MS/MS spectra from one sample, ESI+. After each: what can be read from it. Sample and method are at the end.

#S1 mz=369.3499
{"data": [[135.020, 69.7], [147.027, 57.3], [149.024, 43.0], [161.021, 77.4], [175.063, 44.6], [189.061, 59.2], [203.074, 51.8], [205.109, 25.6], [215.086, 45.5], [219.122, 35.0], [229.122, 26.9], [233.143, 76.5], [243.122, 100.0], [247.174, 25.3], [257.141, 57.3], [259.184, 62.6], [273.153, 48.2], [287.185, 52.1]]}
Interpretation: The ion is C27H45+. This scan alone may not settle the call. Much of the strong signal is not assigned to this ion. Eluted at 29.8 min.

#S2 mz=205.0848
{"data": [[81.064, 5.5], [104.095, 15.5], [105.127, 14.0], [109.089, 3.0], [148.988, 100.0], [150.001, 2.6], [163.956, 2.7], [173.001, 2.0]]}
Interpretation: The ion is C12H13O3+. This scan alone may not settle the call. Much of the strong signal is not assigned to this ion. Eluted at 29.9 min.

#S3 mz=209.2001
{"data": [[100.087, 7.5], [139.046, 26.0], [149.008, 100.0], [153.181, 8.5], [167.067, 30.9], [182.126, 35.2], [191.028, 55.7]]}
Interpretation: The ion is C13H25N2+. This scan alone may not settle the call. Much of the strong signal is not assigned to this ion. Eluted at 29.8 min.

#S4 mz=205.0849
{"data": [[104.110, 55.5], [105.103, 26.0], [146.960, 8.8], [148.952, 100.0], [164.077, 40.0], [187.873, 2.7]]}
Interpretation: Best ion formula, uncertain: C12H13O3+. This scan alone may not settle the call. Much of the strong signal is not assigned to this ion. Eluted at 30.6 min.

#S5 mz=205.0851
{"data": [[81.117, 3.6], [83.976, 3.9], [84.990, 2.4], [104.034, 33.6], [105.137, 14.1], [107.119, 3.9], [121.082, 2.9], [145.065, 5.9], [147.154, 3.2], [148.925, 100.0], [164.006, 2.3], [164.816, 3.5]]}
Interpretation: Best ion formula, uncertain: C12H13O3+. This scan alone may not settle the call. Much of the strong signal is not assigned to this ion. Eluted at 30.9 min.

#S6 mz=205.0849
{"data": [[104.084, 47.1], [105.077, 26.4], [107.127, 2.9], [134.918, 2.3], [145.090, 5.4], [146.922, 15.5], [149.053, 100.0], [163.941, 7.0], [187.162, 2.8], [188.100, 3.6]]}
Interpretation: Best ion formula, uncertain: C12H13O3+. This scan alone may not settle the call. Much of the strong signal is not assigned to this ion. Eluted at 30.2 min.

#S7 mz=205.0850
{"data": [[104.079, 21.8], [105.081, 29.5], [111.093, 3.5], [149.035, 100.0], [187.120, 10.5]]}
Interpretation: Best ion formula, uncertain: C12H13O3+. This scan alone may not settle the call. Much of the strong signal is not assigned to this ion. Eluted at 30.4 min.

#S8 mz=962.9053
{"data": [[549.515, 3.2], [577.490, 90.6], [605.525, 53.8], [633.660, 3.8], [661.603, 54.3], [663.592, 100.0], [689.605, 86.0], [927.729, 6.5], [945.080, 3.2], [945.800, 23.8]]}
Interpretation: Best ion formula, uncertain: C61H120NO6+. Eluted at 29.7 min.

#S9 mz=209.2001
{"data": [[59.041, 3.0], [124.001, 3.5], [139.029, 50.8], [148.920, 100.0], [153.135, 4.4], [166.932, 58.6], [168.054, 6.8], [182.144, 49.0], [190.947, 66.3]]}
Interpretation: The ion is C13H25N2+. This scan alone may not settle the call. Much of the strong signal is not assigned to this ion. Eluted at 30.0 min.

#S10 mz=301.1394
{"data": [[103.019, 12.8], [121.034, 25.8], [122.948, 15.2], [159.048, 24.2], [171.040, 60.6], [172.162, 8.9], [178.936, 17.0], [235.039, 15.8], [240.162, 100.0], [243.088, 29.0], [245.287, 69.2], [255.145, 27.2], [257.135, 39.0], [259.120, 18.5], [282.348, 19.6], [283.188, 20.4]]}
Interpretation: Best ion formula, uncertain: C16H22NaO4+. This scan alone may not settle the call. Eluted at 30.0 min.

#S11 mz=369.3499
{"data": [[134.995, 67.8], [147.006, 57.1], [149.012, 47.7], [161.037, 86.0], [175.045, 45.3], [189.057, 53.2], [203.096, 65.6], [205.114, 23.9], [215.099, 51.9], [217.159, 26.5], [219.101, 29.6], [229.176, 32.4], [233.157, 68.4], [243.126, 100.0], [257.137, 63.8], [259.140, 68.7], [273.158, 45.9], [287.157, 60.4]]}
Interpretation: The ion is C27H45+. This scan alone may not settle the call. Much of the strong signal is not assigned to this ion. Eluted at 30.2 min.

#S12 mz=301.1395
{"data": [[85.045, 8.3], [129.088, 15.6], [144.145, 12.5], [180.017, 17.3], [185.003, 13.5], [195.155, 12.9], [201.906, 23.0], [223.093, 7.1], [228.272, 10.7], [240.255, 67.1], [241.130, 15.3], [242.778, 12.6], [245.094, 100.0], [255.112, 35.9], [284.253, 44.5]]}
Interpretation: Best ion formula, uncertain: C16H22NaO4+. This scan alone may not settle the call. Eluted at 29.7 min.

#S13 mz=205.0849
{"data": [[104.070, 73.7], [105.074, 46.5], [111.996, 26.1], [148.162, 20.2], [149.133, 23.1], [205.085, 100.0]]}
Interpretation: Best ion formula, uncertain: C12H13O3+. This scan alone may not settle the call. Eluted at 29.7 min.

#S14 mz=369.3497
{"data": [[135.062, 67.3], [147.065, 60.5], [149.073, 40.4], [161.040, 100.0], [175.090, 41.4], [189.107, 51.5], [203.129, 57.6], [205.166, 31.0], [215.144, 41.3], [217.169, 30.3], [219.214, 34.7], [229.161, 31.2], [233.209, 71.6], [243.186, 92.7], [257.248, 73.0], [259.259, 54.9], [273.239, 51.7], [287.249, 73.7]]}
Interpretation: Best ion formula, uncertain: C27H45+. This scan alone may not settle the call. Much of the strong signal is not assigned to this ion. Eluted at 30.4 min.

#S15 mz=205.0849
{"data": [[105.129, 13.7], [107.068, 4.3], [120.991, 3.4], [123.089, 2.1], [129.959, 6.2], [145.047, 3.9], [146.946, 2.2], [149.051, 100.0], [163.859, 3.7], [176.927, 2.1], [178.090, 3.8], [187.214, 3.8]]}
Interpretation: Best ion formula, uncertain: C12H13O3+. This scan alone may not settle the call. Much of the strong signal is not assigned to this ion. Eluted at 29.7 min.

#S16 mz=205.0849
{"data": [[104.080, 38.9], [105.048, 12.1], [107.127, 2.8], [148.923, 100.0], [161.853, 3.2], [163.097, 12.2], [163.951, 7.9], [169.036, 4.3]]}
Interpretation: Best ion formula, uncertain: C12H13O3+. This scan alone may not settle the call. Much of the strong signal is not assigned to this ion. Eluted at 30.1 min.

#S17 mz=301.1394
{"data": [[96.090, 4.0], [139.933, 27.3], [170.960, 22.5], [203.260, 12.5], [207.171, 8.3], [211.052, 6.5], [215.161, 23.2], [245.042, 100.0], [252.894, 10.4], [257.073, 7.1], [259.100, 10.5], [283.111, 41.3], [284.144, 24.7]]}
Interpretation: Best ion formula, uncertain: C16H22NaO4+. This scan alone may not settle the call. Eluted at 30.2 min.

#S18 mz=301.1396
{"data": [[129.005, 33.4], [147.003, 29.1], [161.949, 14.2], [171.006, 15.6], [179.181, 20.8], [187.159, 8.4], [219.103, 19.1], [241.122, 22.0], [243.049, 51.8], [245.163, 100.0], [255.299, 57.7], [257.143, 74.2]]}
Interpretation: Best ion formula, uncertain: C16H22NaO4+. This scan alone may not settle the call. Eluted at 30.5 min.

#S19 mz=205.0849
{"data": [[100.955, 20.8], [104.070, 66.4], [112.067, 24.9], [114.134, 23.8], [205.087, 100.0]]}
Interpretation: Best ion formula, uncertain: C12H13O3+. Eluted at 30.2 min.

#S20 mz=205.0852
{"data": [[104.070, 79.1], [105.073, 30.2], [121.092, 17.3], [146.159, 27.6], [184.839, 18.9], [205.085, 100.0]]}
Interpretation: Best ion formula, uncertain: C12H13O3+. This scan alone may not settle the call. Eluted at 30.7 min.

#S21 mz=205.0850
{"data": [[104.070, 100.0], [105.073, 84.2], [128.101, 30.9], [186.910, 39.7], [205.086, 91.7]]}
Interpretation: Best ion formula, uncertain: C12H13O3+. This scan alone may not settle the call. Eluted at 30.4 min.

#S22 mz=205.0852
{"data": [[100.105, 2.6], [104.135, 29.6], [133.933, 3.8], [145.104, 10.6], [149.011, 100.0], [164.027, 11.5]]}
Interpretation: Best ion formula, uncertain: C12H13O3+. This scan alone may not settle the call. Much of the strong signal is not assigned to this ion. Eluted at 30.7 min.

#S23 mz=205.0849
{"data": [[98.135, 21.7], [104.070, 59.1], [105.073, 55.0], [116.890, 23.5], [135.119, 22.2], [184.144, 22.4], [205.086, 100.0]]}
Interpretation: Best ion formula, uncertain: C12H13O3+. This scan alone may not settle the call. Eluted at 30.0 min.

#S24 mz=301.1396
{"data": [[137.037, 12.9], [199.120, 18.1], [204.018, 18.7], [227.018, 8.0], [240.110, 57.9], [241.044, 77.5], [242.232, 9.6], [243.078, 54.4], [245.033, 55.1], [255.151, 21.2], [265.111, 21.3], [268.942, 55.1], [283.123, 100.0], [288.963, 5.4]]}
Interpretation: Best ion formula, uncertain: C16H22NaO4+. This scan alone may not settle the call. Eluted at 29.8 min.

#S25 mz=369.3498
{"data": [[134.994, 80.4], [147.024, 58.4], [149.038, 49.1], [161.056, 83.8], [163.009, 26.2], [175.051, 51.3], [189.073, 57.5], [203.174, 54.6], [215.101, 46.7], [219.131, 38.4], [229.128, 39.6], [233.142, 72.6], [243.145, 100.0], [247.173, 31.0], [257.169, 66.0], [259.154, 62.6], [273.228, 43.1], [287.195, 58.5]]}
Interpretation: The ion is C27H45+. This scan alone may not settle the call. Much of the strong signal is not assigned to this ion. Eluted at 29.7 min.

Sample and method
Source: Homo sapiens
Acquired on: LTQ Velos ETD
Study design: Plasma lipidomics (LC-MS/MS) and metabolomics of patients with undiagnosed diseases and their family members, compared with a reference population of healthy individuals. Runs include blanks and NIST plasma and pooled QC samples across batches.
Preparation in this study: Plasma extracted with MPLEx (chloroform/methanol 2:1); lipids analysed by UPLC CSH column, ESI positive mode, Velos-ETD Orbitrap with HCD/CID fragmentation.
Material: blood plasma
Method: LC-MS/MS lipidomics, positive mode
Clinical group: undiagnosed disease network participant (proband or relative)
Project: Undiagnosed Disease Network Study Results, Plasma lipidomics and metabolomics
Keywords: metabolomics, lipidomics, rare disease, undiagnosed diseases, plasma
